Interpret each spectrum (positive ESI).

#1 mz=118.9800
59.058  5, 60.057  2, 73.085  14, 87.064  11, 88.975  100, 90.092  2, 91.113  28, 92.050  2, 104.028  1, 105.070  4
Reads as inorganic or metal-containing ion. A better scan would help confirm this. RT 595 s.

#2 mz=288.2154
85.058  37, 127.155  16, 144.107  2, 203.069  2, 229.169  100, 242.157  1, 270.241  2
Ion formula probably C15H30NO4+. A better scan would help confirm this. RT 630 s.

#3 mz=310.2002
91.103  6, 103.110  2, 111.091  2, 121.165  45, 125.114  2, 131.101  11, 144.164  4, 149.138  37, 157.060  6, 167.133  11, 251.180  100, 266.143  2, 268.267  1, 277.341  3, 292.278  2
Ion formula probably C15H29NNaO4+. Another ion of the same compound would help confirm this. Some main peaks are unassigned, so the spectrum may be mixed. RT 621 s.

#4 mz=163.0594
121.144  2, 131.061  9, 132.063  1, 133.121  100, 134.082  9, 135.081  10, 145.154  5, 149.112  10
Ion formula probably C6H11O5+. A better scan would help confirm this. Some main peaks are unassigned, so the spectrum may be mixed. RT 645 s.

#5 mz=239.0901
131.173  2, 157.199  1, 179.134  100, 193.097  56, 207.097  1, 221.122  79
Ion formula probably C12H15O5+. A better scan would help confirm this. Some main peaks are unassigned, so the spectrum may be mixed. RT 620 s.

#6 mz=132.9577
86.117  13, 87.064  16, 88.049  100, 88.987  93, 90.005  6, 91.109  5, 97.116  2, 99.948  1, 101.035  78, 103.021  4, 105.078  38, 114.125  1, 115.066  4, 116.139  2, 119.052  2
Reads as inorganic or metal-containing ion. A better scan would help confirm this. RT 593 s.

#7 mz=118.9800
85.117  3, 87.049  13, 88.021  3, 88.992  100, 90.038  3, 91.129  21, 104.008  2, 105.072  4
Reads as inorganic or metal-containing ion. A better scan would help confirm this. RT 615 s.

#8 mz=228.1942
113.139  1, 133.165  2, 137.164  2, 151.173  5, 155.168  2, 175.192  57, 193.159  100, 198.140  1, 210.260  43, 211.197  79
Ion formula probably C13H26NO2+. A better scan would help confirm this. RT 668 s.

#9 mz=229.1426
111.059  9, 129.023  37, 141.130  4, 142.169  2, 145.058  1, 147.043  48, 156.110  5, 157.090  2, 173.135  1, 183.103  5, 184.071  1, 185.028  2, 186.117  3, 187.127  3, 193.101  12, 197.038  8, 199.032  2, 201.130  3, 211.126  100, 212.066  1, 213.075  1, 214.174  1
Ion formula probably C12H21O4+. A better scan would help confirm this. Some main peaks are unassigned, so the spectrum may be mixed. RT 547 s.

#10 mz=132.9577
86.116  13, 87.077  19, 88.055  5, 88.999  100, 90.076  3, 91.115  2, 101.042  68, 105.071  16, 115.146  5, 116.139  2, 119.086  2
Reads as inorganic or metal-containing ion. A better scan would help confirm this. RT 557 s.

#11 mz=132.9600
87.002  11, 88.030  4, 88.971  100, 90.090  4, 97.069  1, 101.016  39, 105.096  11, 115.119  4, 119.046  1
Reads as inorganic or metal-containing ion. A better scan would help confirm this. RT 571 s.

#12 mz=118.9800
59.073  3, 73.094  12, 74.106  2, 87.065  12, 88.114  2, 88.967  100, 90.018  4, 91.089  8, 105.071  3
Reads as inorganic or metal-containing ion. A better scan would help confirm this. RT 558 s.

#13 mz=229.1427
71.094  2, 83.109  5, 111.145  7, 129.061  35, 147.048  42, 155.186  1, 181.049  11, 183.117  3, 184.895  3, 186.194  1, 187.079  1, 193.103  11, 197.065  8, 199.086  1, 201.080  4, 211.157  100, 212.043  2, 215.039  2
Ion formula probably C12H21O4+. A better scan would help confirm this. Some main peaks are unassigned, so the spectrum may be mixed. RT 574 s.

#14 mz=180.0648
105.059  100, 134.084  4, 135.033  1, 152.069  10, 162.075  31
Ion formula probably C9H10NO3+. A better scan would help confirm this. Some main peaks are unassigned, so the spectrum may be mixed. RT 570 s.

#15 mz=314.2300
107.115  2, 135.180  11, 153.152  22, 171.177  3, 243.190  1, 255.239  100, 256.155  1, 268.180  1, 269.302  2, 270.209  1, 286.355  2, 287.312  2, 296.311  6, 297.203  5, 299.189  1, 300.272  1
Ion formula probably C17H32NO4+. A better scan would help confirm this. Some main peaks are unassigned, so the spectrum may be mixed. RT 654 s.

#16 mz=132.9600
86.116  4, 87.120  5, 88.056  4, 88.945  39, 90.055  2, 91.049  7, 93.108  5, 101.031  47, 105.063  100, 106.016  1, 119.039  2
Reads as inorganic or metal-containing ion. A better scan would help confirm this. RT 665 s.

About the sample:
Instrument: LTQ Orbitrap Velos (Thermo Scientific)
This injection: run type: pooled QC
Dataset: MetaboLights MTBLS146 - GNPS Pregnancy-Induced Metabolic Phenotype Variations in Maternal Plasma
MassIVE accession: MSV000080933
